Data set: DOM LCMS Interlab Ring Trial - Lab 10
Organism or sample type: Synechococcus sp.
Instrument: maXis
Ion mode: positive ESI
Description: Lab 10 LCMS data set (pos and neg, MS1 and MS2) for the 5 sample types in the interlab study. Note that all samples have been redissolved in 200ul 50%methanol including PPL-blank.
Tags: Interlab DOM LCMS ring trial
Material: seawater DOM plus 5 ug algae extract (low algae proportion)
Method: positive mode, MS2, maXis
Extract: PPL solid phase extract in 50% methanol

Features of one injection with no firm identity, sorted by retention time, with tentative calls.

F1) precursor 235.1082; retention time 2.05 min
[146.0981,12]; [147.0898,7]; [148.1079,6]; [150.0907,7] = C9H12NO+ (C3H3NO2 lost); [156.0798,7] = C11H10N+ (CH5NO3 lost); [157.0753,33] = C10H9N2+ (C2H6O3 lost); [158.0596,100] = C10H8NO+ (C2H7NO2 lost); [159.0616,7]; [174.0546,6] = C10H8NO2+ (C2H7NO lost); [174.0905,5] = C11H12NO+ (CH3NO2 lost); [174.1143,6]; [174.1262,7]; [175.0871,14]; [204.1036,8]
ID: Ion formula C12H15N2O3+; adduct and structure open. A better scan would help confirm this.

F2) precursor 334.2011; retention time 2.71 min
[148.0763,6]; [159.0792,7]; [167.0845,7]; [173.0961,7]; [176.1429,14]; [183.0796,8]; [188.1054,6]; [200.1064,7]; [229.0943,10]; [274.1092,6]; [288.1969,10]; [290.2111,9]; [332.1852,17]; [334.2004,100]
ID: Ion formula C19H28NO4+; adduct and structure open.

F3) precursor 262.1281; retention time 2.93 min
[149.0588,23] = C9H9O2+; [150.0905,7] = C9H12NO+; [153.0540,100] = C8H9O3+; [154.0559,5]; [164.0801,5]; [167.0697,77] = C9H11O3+ (C2H9NO3 lost); [172.1092,6]; [173.0952,5]; [176.1103,7]; [243.0775,6]; [260.1637,6]
ID: Ion formula probably C11H20NO6+.

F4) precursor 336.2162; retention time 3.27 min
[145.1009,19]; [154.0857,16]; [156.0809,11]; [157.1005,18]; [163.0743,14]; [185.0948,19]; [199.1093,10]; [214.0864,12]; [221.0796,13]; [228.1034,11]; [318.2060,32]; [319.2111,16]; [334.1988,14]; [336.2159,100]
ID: Ion formula probably C19H30NO4+.

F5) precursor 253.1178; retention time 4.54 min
[145.0738,9]; [147.0547,16] = C8H7N2O+; [161.0708,100] = C9H9N2O+ (C3H8O3 lost); [162.0753,19]; [193.0968,29] = C10H13N2O2+ (C2H4O2 lost); [194.1045,34] = C10H14N2O2+•
ID: Likely formula C12H16N2O4 ([M+H]+, ion C12H17N2O4+). Likely class: Benzene and substituted derivatives.
Ranked candidates for C12H16N2O4 [M+H]+: COC(=O)Nc1cc(C)c(C)cc1NC(=O)OC 5% | COC(=O)Nc1cc(C)c(NC(=O)OC)cc1C (in silico) 5% | none of these 90%

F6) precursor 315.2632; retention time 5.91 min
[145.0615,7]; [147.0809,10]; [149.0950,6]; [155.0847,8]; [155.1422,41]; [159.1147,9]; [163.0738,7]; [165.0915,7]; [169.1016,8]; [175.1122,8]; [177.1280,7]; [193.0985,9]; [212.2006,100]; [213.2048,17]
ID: Formula candidates: C17H35N2O3+ (score 0.23, explains 37%). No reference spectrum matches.

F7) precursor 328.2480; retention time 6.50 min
[158.1168,100] = C8H16NO2+; [159.1207,11]; [176.1268,75] = C8H18NO3+; [177.1294,5]
ID: Likely CC(C)CC1NC(=O)CCCCCCCC(C)OC(=O)CC1O or a close isomer (C18H33NO4, [M+H]+).
Ranked candidates for C18H33NO4 [M+H]+: CC(C)CC1NC(=O)CCCCCCCC(C)OC(=O)CC1O 24% | none of these 76%

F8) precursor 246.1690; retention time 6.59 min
[151.1109,100] = C10H15O+ (C2H9NO3 lost); [152.1142,4]; [157.1002,6] = C12H13+ (H11NO4 lost); [161.0949,90] = C11H13O+ (CH11NO3 lost); [162.0996,11]; [174.0535,5]; [179.1062,11] = C11H15O2+ (CH9NO2 lost); [215.1270,15] = C11H19O4+ (CH5N lost)
ID: Likely formula C12H20O4 ([M+NH4]+, ion C12H24NO4+).

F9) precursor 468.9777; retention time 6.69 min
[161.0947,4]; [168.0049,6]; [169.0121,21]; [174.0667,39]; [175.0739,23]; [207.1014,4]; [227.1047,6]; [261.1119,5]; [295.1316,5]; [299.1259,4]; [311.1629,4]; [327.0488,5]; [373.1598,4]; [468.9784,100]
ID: No confident formula. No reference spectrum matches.

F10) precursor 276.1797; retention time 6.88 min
[147.1155,4] = C11H15+; [149.0954,65] = C10H13O+; [150.0981,8]; [167.1063,100] = C10H15O2+; [168.1095,14]; [177.0874,5]; [195.1003,10] = C11H15O3+ (C2H11NO2 lost)
ID: Ion formula probably C13H26NO5+. Another ion of the same compound would help confirm this.

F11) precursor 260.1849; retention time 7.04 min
[145.0992,5]; [147.1161,100] = C11H15+; [148.1194,9]; [149.0956,19] = C10H13O+; [151.1115,5] = C10H15O+; [157.1006,5] = C12H13+; [165.1263,32] = C11H17O+ (C2H9NO3 lost); [175.1121,13] = C12H15O+ (CH11NO3 lost); [193.1214,20] = C12H17O2+ (CH9NO2 lost)
ID: Likely formula C13H22O4 ([M+NH4]+, ion C13H26NO4+).

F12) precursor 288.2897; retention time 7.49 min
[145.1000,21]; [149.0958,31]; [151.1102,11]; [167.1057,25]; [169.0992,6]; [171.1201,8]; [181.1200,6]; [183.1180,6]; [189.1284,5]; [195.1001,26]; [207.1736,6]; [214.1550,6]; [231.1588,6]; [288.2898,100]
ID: Ion formula probably C17H38NO2+.

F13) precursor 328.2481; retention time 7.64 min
[158.1169,100] = C8H16NO2+; [159.1196,12]; [176.1267,34] = C8H18NO3+
ID: Likely CC(C)CC1NC(=O)CCCCCCCC(C)OC(=O)CC1O or a close isomer (C18H33NO4, [M+H]+).
Ranked candidates for C18H33NO4 [M+H]+: CC(C)CC1NC(=O)CCCCCCCC(C)OC(=O)CC1O 15% | none of these 85%

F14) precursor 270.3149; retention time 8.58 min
[156.1739,8] = C10H22N+; [158.1895,100] = C10H24N+; [159.1927,7]; [270.3147,72] = C18H40N+ precursor
ID: Likely Dimethyldioctylammonium, CCCCCCCC[N+](C)(C)CCCCCCCC (C18H40N, [M]+). Likely class: Organonitrogen compounds.
Ranked candidates for C18H40N [M]+: Dimethyldioctylammonium, CCCCCCCC[N+](C)(C)CCCCCCCC 83% | none of these 17%

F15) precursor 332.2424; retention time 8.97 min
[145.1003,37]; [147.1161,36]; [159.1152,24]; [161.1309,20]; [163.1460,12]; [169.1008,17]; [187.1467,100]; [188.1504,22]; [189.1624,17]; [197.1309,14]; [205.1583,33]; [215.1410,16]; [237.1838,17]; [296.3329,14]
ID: Formula candidates: C17H34NO5+ (score 0.50, explains 50%). If C17H34NO5+: fragment formulas: 237.1838 C15H25O2+, 205.1583 C14H21O+, 189.1624 C14H21+, 187.1467 C14H19+, 169.1008 C13H13+, 147.1161 C11H15+, 145.1003 C11H13+. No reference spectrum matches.

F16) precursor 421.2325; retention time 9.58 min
[146.9801,100]; [147.1159,5] = C11H15+; [164.9908,8]; [173.1301,4]; [203.0447,11] = C6H13NaO4P+; [221.0540,63] = C6H15NaO5P+; [225.1258,4]; [321.1429,79] = C12H27NaO6P+; [322.1451,12]; [421.2317,30] = C18H39NaO7P+ precursor
ID: Likely formula C18H39O7P ([M+Na]+, ion C18H39NaO7P+). Likely class: Organic phosphoric acids and derivatives.
Ranked candidates for C18H39O7P [M+Na]+: Tri(butoxyethyl)phosphate, CCCCOCCOP(=O)(OCCOCCCC)OCCOCCCC 17% | none of these 83%

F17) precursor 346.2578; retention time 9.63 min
[145.0994,16]; [147.1143,19]; [149.0960,18] = C10H13O+; [149.1324,15] = C11H17+; [163.1106,12] = C11H15O+; [167.1043,15]; [177.1643,13]; [201.1623,14] = C15H21+; [209.1889,100] = C14H25O+; [219.1731,14] = C15H23O+; [229.1575,12] = C16H21O+; [237.1837,41] = C15H25O2+; [265.1789,26] = C16H25O3+ (C2H11NO2 lost); [283.1894,16] = C16H27O4+ (C2H9NO lost)
ID: Ion formula probably C18H36NO5+.

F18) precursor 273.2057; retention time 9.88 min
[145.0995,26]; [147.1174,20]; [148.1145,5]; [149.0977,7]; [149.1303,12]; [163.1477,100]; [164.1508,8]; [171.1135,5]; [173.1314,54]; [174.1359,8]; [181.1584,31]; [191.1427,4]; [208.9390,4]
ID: Formula candidates: C15H29O4+ (score 0.54, explains 47%). Top candidate: [M+H]+ of C15H28O4. If C15H29O4+: assigned ions: 191.1427 C13H19O+, 181.1584 C12H21O+, 173.1314 C13H17+, 163.1477 C12H19+. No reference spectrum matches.
